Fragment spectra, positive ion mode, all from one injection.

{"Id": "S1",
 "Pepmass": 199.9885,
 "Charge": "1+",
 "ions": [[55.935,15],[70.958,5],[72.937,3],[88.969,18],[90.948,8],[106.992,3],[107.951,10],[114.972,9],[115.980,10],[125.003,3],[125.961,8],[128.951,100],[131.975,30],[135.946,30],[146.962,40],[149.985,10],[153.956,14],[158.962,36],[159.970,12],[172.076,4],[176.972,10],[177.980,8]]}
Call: Likely inorganic or metal-containing ion. tR 8.5 min.

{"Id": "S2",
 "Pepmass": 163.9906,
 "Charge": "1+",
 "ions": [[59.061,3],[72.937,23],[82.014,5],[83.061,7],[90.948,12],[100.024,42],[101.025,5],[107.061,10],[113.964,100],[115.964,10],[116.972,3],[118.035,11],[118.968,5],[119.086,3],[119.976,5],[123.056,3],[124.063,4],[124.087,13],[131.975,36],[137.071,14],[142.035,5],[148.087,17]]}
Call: Likely inorganic or metal-containing ion. tR 8.4 min.

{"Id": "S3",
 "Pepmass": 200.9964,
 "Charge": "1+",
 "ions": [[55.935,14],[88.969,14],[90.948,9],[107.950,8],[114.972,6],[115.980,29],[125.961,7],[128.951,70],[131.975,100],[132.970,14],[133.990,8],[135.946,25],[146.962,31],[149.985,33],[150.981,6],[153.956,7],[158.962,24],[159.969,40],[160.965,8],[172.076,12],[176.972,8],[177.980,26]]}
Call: Likely inorganic or metal-containing ion. tR 8.4 min.

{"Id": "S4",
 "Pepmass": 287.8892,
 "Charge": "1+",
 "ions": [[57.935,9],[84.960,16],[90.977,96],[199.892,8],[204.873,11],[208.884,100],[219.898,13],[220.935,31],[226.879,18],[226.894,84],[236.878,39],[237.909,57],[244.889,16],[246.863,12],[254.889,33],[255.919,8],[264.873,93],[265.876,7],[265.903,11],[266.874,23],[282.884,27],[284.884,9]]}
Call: Likely inorganic or metal-containing ion. tR 8.4 min.

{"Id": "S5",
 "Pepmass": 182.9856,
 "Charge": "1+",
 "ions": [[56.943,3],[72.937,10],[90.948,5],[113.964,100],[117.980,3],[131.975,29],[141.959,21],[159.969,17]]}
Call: Likely inorganic or metal-containing ion. tR 8.5 min.

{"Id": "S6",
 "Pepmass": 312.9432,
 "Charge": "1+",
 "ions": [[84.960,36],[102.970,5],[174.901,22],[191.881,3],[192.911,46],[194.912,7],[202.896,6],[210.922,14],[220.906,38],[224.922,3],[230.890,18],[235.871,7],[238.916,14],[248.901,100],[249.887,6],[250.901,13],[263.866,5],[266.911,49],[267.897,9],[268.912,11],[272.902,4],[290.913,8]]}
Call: Likely inorganic or metal-containing ion. tR 8.4 min.

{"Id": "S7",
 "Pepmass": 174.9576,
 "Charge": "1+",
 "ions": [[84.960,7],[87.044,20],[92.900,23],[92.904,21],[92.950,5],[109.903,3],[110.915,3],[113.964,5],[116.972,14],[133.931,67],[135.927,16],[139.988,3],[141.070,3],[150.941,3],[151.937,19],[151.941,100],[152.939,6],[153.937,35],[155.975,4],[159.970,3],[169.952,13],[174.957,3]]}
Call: Likely inorganic or metal-containing ion. tR 8.4 min.

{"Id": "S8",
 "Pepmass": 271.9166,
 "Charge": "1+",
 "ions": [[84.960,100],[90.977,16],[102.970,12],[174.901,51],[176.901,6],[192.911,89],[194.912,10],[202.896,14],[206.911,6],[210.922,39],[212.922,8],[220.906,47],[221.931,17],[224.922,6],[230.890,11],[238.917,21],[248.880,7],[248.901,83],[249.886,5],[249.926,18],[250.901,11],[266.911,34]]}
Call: Likely inorganic or metal-containing ion. tR 8.4 min.

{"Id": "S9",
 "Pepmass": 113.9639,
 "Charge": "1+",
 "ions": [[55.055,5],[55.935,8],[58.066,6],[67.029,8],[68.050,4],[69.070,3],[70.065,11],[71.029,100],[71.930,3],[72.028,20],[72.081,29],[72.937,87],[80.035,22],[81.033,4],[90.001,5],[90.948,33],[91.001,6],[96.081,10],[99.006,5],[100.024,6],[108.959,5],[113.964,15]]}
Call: Probably not a sample metabolite as such: iron adduct ion, FeC2H4NO+. A better scan would help confirm this. tR 8.5 min.

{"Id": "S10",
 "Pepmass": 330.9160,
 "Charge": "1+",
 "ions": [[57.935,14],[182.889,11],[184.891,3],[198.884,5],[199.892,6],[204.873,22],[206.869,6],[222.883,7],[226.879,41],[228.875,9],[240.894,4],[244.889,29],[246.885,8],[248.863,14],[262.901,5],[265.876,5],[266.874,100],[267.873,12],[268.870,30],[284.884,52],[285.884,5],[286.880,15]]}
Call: Likely inorganic or metal-containing ion. tR 8.4 min.

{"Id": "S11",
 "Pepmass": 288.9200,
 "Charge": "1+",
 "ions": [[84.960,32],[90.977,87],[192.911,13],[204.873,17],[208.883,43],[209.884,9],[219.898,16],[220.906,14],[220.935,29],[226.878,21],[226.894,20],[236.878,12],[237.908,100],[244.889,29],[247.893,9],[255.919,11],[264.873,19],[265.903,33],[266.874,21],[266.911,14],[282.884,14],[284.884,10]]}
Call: Likely inorganic or metal-containing ion. tR 8.5 min.

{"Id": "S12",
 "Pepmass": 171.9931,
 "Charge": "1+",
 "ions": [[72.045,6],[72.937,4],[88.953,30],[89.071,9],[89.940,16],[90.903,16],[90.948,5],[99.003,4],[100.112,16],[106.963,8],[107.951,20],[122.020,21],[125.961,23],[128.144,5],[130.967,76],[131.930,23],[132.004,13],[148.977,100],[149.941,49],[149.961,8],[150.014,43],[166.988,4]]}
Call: Likely inorganic or metal-containing ion. tR 8.4 min.

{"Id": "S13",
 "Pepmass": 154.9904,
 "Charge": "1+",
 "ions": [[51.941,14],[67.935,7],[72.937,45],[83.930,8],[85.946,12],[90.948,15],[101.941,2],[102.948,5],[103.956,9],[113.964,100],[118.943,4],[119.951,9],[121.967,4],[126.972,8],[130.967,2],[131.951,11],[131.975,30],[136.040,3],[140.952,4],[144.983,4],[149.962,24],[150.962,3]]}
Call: Likely inorganic or metal-containing ion. tR 8.5 min.

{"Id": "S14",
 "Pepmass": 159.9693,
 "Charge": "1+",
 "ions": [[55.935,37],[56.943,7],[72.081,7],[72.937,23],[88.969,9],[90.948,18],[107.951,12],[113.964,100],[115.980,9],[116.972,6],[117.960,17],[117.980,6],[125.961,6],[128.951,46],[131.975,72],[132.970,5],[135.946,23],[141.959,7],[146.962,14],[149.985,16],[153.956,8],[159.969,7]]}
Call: Likely inorganic or metal-containing ion. tR 8.4 min.

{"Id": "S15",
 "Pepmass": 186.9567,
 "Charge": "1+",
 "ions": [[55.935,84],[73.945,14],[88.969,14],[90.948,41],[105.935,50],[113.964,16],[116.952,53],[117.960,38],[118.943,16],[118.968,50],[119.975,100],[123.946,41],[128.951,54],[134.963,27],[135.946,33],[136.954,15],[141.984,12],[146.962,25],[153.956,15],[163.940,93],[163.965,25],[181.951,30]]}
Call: Likely inorganic or metal-containing ion. tR 8.5 min.

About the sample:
Species: Homo sapiens
MS platform: Q Exactive
Preparation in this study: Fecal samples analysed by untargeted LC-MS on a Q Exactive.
Clinical group: inflammatory bowel disease
Material: feces
Title: IBD Stool Samples Metabolomics
MassIVE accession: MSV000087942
